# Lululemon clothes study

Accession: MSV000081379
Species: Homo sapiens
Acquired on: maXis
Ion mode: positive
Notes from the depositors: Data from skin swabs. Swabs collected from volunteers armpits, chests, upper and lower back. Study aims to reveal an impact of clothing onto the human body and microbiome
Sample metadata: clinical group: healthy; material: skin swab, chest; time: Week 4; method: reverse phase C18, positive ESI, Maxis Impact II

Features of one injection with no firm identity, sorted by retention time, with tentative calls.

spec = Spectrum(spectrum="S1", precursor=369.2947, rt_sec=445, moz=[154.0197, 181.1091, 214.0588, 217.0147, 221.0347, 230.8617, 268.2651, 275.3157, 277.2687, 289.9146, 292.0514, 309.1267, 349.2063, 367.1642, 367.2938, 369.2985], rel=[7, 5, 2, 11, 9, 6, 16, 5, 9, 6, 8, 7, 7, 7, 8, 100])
Best ion formula, uncertain: C20H42NaO4+. This ion alone may not settle the call.

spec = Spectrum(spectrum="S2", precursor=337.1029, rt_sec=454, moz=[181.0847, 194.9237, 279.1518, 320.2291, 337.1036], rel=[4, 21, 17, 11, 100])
Best ion formula, uncertain: C18H18NaO5+. This ion alone may not settle the call.

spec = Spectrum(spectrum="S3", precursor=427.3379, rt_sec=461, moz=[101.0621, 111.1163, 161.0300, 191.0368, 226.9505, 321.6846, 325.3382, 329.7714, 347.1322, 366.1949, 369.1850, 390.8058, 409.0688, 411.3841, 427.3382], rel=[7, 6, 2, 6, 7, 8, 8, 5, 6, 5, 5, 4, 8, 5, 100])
Best ion formula, uncertain: C23H48NaO5+. This ion alone may not settle the call.

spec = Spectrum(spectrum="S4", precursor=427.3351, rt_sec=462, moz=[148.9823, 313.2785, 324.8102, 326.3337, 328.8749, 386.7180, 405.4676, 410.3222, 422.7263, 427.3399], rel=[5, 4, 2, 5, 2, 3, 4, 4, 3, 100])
Best ion formula, uncertain: C23H48NaO5+. This ion alone may not settle the call.

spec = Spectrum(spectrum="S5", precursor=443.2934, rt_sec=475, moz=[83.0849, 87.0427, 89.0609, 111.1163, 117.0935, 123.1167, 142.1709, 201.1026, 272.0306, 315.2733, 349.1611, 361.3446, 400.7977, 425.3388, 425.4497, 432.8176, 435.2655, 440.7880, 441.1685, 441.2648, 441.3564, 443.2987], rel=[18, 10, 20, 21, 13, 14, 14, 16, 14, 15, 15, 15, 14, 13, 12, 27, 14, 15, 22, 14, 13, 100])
Small ions: 111.1163 C8H15+, 89.0609 C4H9O2+, 87.0427 C4H7O2+, 83.0849 C6H11+. Commonly read as 89.0609 (polyethylene glycol unit), though other structures fit. No confident formula. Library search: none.

spec = Spectrum(spectrum="S6", precursor=726.5647, rt_sec=478, moz=[85.1011, 89.0610, 95.0730, 111.1159, 117.0914, 125.1291, 133.0842, 161.1110, 177.1119, 221.1471, 297.2814, 309.1298, 366.1306, 383.3502, 461.2913, 489.4062, 665.5249, 709.5411, 710.5545, 722.4716, 722.9559, 726.5731], rel=[6, 9, 8, 16, 8, 8, 12, 7, 28, 8, 6, 7, 6, 8, 8, 7, 7, 19, 14, 7, 7, 100], assignment=["C6H13+", "", "", "C8H15+", "C6H13O2+", "", "", "", "", "", "C19H37O2+", "", "", "C24H47O3+", "", "", "C36H73O10+ loss of C2H7NO", "C38H77O11+ loss of NH3", "", "", "", "C38H80NO11+ (precursor)"])
Best ion formula, uncertain: C38H80NO11+. A better scan would help confirm this. Confidence 0.68.

spec = Spectrum(spectrum="S7", precursor=638.5134, rt_sec=482, moz=[85.1010, 89.0609, 97.0998, 117.0913, 125.1334, 133.0894, 135.0880, 177.1136, 305.1544, 309.1927, 339.2938, 371.2196, 383.3303, 489.3264, 555.3857, 559.4282, 586.9182, 600.3828, 621.4926, 623.4862, 631.9984, 638.5118], rel=[15, 15, 21, 15, 25, 29, 15, 36, 16, 18, 24, 27, 16, 15, 17, 17, 15, 20, 65, 17, 20, 100], assignment=["C6H13+", "", "C7H13+", "C6H13O2+", "C9H17+", "", "", "", "C21H21O2+", "", "", "C23H31O4+", "C27H43O+", "", "", "", "", "", "C41H65O4+ loss of NH3", "", "", "C41H68NO4+ (precursor)"])
Best ion formula, uncertain: C41H68NO4+. Confidence 0.57.

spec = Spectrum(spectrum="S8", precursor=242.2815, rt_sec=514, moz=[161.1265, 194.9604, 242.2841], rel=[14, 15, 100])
Best ion formula, uncertain: C16H36N+. A better scan would help confirm this.

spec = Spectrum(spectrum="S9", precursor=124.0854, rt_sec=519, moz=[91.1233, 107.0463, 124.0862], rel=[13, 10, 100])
Composition C6H10N3+; not identified further. A better scan would help confirm this.

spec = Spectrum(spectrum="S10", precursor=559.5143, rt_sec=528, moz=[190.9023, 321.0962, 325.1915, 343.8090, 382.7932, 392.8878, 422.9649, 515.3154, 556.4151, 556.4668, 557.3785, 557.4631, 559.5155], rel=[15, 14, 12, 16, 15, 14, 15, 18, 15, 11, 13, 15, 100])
Best ion formula, uncertain: C34H68N2NaO2+. This ion alone may not settle the call.

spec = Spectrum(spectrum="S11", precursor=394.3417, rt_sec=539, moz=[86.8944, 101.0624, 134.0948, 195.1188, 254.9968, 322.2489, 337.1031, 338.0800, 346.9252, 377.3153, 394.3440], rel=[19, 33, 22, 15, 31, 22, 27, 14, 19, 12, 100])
Best ion formula, uncertain: C28H44N+. A better scan would help confirm this.

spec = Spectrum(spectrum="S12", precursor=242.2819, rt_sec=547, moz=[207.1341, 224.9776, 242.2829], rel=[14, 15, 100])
Best ion formula, uncertain: C16H36N+. A better scan would help confirm this.

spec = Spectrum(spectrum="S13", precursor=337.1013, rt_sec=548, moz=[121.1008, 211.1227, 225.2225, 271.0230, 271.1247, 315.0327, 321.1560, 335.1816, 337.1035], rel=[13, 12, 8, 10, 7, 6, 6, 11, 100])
Best ion formula, uncertain: C18H18NaO5+. This ion alone may not settle the call.

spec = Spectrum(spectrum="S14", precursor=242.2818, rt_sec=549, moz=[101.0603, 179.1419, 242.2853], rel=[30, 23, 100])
Best ion formula, uncertain: C16H36N+. A better scan would help confirm this.

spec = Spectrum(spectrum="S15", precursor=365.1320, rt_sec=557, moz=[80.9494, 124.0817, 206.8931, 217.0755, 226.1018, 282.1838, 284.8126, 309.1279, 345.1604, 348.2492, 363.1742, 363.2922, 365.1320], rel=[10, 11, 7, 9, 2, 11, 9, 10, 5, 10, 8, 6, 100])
Best ion formula, uncertain: C20H22NaO5+. This ion alone may not settle the call.

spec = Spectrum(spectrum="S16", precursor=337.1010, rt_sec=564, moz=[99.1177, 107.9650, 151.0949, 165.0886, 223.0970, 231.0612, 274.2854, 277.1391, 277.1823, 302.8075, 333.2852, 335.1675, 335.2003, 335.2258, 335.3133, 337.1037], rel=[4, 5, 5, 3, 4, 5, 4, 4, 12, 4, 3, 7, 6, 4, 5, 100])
Best ion formula, uncertain: C18H18NaO5+. This ion alone may not settle the call.

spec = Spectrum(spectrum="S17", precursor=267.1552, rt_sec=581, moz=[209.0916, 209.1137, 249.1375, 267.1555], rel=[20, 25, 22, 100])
Best ion formula, uncertain: C13H24NaO4+. A better scan would help confirm this.

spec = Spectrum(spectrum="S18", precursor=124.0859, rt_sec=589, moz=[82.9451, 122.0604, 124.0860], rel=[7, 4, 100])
Composition C6H10N3+; not identified further. A better scan would help confirm this.

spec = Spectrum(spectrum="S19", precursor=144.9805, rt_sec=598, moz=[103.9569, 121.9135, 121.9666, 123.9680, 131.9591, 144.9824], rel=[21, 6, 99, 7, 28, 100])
Reads as inorganic or metal-containing ion. Confidence 0.80.
